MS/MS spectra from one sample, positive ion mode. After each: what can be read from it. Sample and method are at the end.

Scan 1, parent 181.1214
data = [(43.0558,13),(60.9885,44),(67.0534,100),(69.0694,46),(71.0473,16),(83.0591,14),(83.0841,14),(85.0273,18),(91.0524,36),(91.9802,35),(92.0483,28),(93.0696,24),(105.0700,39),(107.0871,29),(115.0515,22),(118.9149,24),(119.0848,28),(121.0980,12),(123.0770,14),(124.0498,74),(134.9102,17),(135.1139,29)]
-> Fragments with one fitting formula: 105.0700 C8H9+, 93.0696 C7H9+, 69.0694 C5H9+.

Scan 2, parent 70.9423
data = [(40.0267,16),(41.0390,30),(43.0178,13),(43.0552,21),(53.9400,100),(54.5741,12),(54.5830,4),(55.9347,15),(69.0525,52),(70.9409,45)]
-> Likely inorganic or metal-containing ion.

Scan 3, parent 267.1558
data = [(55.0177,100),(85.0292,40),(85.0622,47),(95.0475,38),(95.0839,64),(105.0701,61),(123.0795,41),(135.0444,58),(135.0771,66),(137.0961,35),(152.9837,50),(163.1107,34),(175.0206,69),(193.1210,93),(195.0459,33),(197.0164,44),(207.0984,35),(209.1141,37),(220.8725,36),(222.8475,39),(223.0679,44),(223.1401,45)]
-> Fragments with one fitting formula: 55.0177 C3H3O+.

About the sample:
Organism or sample type: Homo sapiens
Acquired on: 6545 Q-TOF LC/MS
Study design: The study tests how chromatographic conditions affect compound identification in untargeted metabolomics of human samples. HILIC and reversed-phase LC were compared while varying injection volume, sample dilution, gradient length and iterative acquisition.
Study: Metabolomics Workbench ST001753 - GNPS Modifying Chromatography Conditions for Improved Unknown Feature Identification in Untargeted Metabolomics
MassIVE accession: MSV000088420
